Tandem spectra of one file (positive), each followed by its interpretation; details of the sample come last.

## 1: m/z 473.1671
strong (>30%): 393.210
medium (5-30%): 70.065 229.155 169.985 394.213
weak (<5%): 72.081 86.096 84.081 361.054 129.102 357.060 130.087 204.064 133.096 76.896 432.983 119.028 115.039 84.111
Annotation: Precursor loses SO3 to 393.210. By mass alone: 70.065 C4H8N+. Candidate ion formulas, none certain: C23H29N4O3S2+ 0.16. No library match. Retention time: 1.8 min.

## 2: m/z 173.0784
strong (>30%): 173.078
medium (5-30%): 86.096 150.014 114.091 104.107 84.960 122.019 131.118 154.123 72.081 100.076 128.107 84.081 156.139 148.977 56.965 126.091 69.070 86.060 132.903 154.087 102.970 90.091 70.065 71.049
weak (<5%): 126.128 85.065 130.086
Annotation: By mass alone: 100.076 C5H10NO+, 70.065 C4H8N+. No confident formula. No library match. Retention time: 1.9 min.

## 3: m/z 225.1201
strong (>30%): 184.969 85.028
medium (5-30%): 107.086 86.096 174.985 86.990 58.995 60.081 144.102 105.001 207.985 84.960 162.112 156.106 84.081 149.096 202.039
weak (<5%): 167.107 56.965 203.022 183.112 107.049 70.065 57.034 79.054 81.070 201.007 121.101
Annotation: Best ion formula, uncertain: C9H18N2NaO3+. Another ion of the same compound would help confirm this. Much of the strong signal is not assigned to this ion. Retention time: 1.9 min.

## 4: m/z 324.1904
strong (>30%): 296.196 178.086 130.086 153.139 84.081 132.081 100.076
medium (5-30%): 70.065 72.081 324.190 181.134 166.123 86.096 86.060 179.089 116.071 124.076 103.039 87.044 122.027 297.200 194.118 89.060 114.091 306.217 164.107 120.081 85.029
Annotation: Best ion formula, uncertain: C16H26N3O4+. A better scan would help confirm this. (p = 0.71). Retention time: 1.9 min.
Annotated peaks: 324.190: precursor; 296.196: C15H26N3O3+ (CO lost); 194.118: C11H16NO2+; 181.134: C10H17N2O+; 178.086: C10H12NO2+; 166.123: C10H16NO+; 164.107: C10H14NO+; 153.139: C9H17N2+; 132.081: C9H10N+; 130.086: C6H12NO2+; 124.076: C7H10NO+; 120.081: C8H10N+; 116.071: C5H10NO2+; 114.091: C6H12NO+; 103.039: C4H7O3+; 100.076: C5H10NO+; 87.044: C4H7O2+; 86.096: C5H12N+; 86.060: C4H8NO+; 85.029: C4H5O2+; 84.081: C5H10N+; 72.081: C4H10N+; 70.065: C4H8N+

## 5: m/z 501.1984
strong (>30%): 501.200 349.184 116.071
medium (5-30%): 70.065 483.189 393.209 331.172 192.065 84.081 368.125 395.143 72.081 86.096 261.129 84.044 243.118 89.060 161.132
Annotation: Precursor loses H2O to 483.189. By mass alone: 161.132 C12H17+, 116.071 C5H10NO2+, 89.060 C4H9O2+, 86.096 C5H12N+, 84.081 C5H10N+, 84.044 C4H6NO+, 72.081 C4H10N+, 70.065 C4H8N+. Candidate ion formulas, none certain: C19H34N4NaO8S+ 0.15; C25H33N4O3S2+ 0.09. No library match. Retention time: 1.9 min.

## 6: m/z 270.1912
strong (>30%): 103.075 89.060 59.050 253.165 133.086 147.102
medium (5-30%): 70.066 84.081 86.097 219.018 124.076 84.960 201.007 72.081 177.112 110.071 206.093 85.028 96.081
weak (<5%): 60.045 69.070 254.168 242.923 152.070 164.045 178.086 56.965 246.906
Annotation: Likely 2,5,8,11,14-Pentaoxahexadecan-16-ol, COCCOCCOCCOCCOCCO (C11H24O6, [M+NH4]+). (p = 0.89). Retention time: 1.9 min.
Candidates for C11H24O6 [M+NH4]+, with the chance of each: 89% 2,5,8,11,14-Pentaoxahexadecan-16-ol, COCCOCCOCCOCCOCCO; 11% something else
Annotated peaks: 253.165: C11H25O6+ (NH3 lost); 177.112: C8H17O4+ (C3H11NO2 lost); 147.102: C7H15O3+ (piece *CCOCCOCCOC); 103.075: C5H11O2+ (piece *CCOCCOC); 89.060: C4H9O2+; 85.028: C4H5O2+; 69.070: C5H9+; 59.050: C3H7O+

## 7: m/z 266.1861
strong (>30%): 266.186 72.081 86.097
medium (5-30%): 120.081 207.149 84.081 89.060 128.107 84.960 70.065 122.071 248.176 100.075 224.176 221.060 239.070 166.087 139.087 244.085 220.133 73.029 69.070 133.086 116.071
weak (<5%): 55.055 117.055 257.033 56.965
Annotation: C14H24N3O2+; most likely C14H20N2O2 as [M+NH4]+. No structure assigned. A better scan would help confirm this. (p = 0.76). Retention time: 1.9 min.
Annotated peaks: 266.186: precursor; 248.176: C14H22N3O+ (H2O lost); 224.176: C12H22N3O+ (C2H2O lost); 220.133: C13H18NO2+ (CH6N2 lost); 207.149: C12H19N2O+ (C2H5NO lost); 166.087: C9H12NO2+; 139.087: C7H11N2O+; 128.107: C7H14NO+; 122.071: C6H8N3+; 120.081: C8H10N+; 116.071: C5H10NO2+; 100.075: C5H10NO+; 86.097: C5H12N+; 84.081: C5H10N+; 73.029: C3H5O2+; 72.081: C4H10N+; 70.065: C4H8N+; 69.070: C5H9+; 55.055: C4H7+

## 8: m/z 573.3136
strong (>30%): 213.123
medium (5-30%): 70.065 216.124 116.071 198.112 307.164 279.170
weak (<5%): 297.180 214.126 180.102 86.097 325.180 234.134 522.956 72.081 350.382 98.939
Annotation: Best ion formula, uncertain: C26H45N4O10+. (p = 0.88). Retention time: 1.9 min.
Annotated peaks: 307.164: C16H23N2O4+; 279.170: C15H23N2O3+; 216.124: C10H18NO4+; 213.123: C10H17N2O3+; 198.112: C10H16NO3+; 116.071: C5H10NO2+; 70.065: C4H8N+

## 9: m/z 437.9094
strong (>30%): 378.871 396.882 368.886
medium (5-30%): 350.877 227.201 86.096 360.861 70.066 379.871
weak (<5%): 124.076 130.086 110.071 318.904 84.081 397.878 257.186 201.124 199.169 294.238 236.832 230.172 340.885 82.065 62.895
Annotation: Likely inorganic or metal-containing ion. (p = 0.80). Retention time: 1.9 min.

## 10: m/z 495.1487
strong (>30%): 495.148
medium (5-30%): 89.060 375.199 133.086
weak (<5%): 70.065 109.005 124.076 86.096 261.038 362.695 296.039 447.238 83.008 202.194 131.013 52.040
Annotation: By mass alone: 124.076 C7H10NO+, 89.060 C4H9O2+, 86.096 C5H12N+, 70.065 C4H8N+. No confident formula. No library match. Retention time: 1.9 min.

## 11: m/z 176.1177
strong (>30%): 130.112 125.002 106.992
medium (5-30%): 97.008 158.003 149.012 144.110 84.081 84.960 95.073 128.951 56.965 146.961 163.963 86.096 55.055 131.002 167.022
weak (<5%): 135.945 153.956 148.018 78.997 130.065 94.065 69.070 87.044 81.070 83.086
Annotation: Best ion formula, uncertain: C10H14N3+. A better scan would help confirm this. Much of the strong signal is not assigned to this ion. Retention time: 1.9 min.

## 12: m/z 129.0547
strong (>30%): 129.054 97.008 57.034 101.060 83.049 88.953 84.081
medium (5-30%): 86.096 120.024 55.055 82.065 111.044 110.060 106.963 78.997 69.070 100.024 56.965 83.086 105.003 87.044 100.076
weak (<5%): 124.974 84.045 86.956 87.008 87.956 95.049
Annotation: Precursor loses H2O to 111.044, CO to 101.060, CH2O2 to 83.049, C2H2O3 to 55.055. By mass alone: 111.044 C6H7O2+, 101.060 C5H9O2+, 87.044 C4H7O2+, 84.045 C4H6NO+, 83.049 C5H7O+, 69.070 C5H9+, 57.034 C3H5O+, 55.055 C4H7+. No confident formula. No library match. Retention time: 1.9 min.

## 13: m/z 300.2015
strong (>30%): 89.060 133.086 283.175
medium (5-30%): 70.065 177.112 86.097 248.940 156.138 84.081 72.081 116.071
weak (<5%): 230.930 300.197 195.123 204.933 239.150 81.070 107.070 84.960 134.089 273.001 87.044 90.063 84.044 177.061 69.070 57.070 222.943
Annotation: Tentatively Hexaethylene glycol, OCCOCCOCCOCCOCCOCCO (C12H26O7, [M+NH4]+). (p = 0.69). Retention time: 1.9 min.
Candidates for C12H26O7 [M+NH4]+, with the chance of each: 69% Hexaethylene glycol, OCCOCCOCCOCCOCCOCCO; 31% something else
Annotated peaks: 283.175: C12H27O7+ (NH3 lost); 156.138: C9H18NO+; 89.060: C4H9O2+

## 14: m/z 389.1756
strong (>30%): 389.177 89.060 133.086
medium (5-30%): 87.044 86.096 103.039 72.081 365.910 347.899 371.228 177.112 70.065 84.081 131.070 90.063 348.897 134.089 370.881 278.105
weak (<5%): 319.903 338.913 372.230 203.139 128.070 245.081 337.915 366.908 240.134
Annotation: By mass alone: 131.070 C6H11O3+, 128.070 C6H10NO2+, 103.039 C4H7O3+, 89.060 C4H9O2+, 87.044 C4H7O2+, 86.096 C5H12N+, 84.081 C5H10N+, 72.081 C4H10N+, 70.065 C4H8N+. No confident formula. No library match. Retention time: 1.9 min.

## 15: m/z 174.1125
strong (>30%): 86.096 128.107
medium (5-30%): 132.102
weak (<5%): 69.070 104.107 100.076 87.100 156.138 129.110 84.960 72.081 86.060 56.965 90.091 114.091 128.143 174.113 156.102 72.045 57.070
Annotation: [M+H]+ of C8H15NO3; a weak lead is N-acetyl-l-leucine, CC(=O)NC(CC(C)C)C(=O)O or something close to it. Likely class: Carboxylic acids and derivatives. (p = 0.63). Retention time: 2.0 min.
Candidates for C8H15NO3 [M+H]+, with the chance of each: 63% N-acetyl-l-leucine, CC(=O)NC(CC(C)C)C(=O)O; 6% N-Acetyl-allo-isoleucine, CCC(C)C(NC(C)=O)C(=O)O; 6% N-acetyl-d-norleucine, CCCCC(NC(C)=O)C(=O)O; 25% something else
Annotated peaks: 174.113: precursor; 132.102: C6H14NO2+ (C2H2O lost); 128.107: C7H14NO+ (CH2O2 lost); 86.096: C5H12N+ (C3H4O3 lost); 69.070: C5H9+

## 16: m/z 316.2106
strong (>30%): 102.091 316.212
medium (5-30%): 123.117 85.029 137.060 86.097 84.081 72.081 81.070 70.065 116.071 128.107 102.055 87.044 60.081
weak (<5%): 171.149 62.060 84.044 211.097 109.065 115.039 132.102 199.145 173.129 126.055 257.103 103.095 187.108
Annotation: C16H30NO5+; most likely C16H29NO5 as [M+H]+. No structure assigned. (p = 0.80). Retention time: 2.0 min.
Candidates for C16H29NO5 [M+H]+, with the chance of each: 5% CC1(C)CC(OC(=O)CCCC(=O)O)CC(C)(C)N1CCO (in silico); 3% COC(=O)CCC(=O)OCCN1C(C)(C)CC(O)CC1(C)C; 3% COC(=O)CCC(=O)OC1CC(C)(C)N(CCO)C(C)(C)C1 (in silico); 89% something else
Annotated peaks: 316.212: precursor; 137.060: C8H9O2+; 128.107: C7H14NO+; 123.117: C9H15+; 116.071: C5H10NO2+; 115.039: C5H7O3+; 109.065: C7H9O+; 102.091: C5H12NO+; 102.055: C4H8NO2+; 87.044: C4H7O2+; 86.097: C5H12N+; 85.029: C4H5O2+; 84.081: C5H10N+; 84.044: C4H6NO+; 81.070: C6H9+; 72.081: C4H10N+; 70.065: C4H8N+; 62.060: C2H8NO+; 60.081: C3H10N+

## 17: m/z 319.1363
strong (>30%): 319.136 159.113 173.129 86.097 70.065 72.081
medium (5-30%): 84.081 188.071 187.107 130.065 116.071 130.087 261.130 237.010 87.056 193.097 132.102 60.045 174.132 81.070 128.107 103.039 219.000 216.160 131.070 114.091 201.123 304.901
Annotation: By mass alone: 173.129 C8H17N2O2+, 159.113 C7H15N2O2+, 132.102 C6H14NO2+, 130.087 C6H12NO2+, 130.065 C9H8N+, 128.107 C7H14NO+, 116.071 C5H10NO2+, 114.091 C6H12NO+, 103.039 C4H7O3+, 87.056 C3H7N2O+, 86.097 C5H12N+, 84.081 C5H10N+, 81.070 C6H9+, 72.081 C4H10N+, 70.065 C4H8N+, 60.045 C2H6NO+. No confident formula. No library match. Retention time: 2.0 min.

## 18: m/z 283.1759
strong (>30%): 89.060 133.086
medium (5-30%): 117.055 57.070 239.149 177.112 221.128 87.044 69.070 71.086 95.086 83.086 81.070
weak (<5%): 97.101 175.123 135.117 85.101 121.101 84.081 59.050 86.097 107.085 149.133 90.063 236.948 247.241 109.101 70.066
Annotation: [M+H]+ of C12H26O7; probably Hexaethylene glycol, OCCOCCOCCOCCOCCOCCO or a near isomer. (p = 0.75). Retention time: 2.0 min.
Candidates for C12H26O7 [M+H]+, with the chance of each: 48% Hexaethylene glycol, OCCOCCOCCOCCOCCOCCO; 52% something else
Annotated peaks: 239.149: C10H23O6+ (C2H4O lost); 177.112: C8H17O4+; 135.117: C10H15+; 121.101: C9H13+; 117.055: C5H9O3+; 97.101: C7H13+; 95.086: C7H11+; 89.060: C4H9O2+; 87.044: C4H7O2+; 85.101: C6H13+; 83.086: C6H11+; 81.070: C6H9+; 71.086: C5H11+; 69.070: C5H9+; 57.070: C4H9+

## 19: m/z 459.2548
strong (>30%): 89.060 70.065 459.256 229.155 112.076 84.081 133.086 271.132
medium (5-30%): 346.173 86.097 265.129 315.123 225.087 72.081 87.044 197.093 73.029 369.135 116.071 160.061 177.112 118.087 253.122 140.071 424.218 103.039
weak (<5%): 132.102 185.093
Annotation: By mass alone: 140.071 C7H10NO2+, 118.087 C5H12NO2+, 116.071 C5H10NO2+, 112.076 C6H10NO+, 103.039 C4H7O3+, 89.060 C4H9O2+, 87.044 C4H7O2+, 86.097 C5H12N+, 84.081 C5H10N+, 73.029 C3H5O2+, 72.081 C4H10N+, 70.065 C4H8N+. No confident formula. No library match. Retention time: 2.0 min.

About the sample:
Organism or sample type: Homo sapiens
Mass spectrometer: Q Exactive
Study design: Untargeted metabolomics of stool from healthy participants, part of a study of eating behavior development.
Method: C18 RP-UHPLC, Q Exactive, positive mode
Clinical group: healthy
Material: stool
Extract: ethanol-water (9:1)
Dataset: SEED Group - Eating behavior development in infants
Tags: Metabolomics
